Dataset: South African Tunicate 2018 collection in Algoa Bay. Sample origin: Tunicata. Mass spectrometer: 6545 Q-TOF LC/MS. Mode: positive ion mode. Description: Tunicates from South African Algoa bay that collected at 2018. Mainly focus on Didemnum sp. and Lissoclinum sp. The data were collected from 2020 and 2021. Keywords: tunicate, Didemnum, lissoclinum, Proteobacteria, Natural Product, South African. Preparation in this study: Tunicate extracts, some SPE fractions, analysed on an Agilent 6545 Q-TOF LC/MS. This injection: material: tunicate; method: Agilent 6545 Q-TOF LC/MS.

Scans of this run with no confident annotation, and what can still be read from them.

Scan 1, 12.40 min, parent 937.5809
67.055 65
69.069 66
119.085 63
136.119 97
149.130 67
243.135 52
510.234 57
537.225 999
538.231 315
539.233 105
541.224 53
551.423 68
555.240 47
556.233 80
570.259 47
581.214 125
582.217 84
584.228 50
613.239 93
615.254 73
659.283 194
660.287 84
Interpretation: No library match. No confident formula. Low-mass fragments fit 119.085 C9H11+, 69.069 C5H9+, 67.055 C5H7+.

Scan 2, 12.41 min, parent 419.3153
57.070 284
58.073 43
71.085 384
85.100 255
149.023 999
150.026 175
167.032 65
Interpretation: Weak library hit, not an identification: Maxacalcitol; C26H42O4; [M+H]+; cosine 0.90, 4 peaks. Formula candidates: C26H43O4+, score 0.69. The first would be C26H42O4 as [M+H]+. Assuming C26H43O4+: fragments: 149.023 C8H5O3+, 71.085 C5H11+, 57.070 C4H9+.

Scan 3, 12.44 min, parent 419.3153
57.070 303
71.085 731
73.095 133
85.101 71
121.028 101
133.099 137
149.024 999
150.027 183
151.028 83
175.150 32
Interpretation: Likely formula C26H42O4 ([M+H]+, ion C26H43O4+). Class: Benzene and substituted derivatives. A better scan would help confirm this. Estimated probability 0.93.
Annotated peaks: 149.024 = C8H5O3+ | 121.028 = C7H5O2+ | 85.101 = C6H13+ | 71.085 = C5H11+ | 57.070 = C4H9+
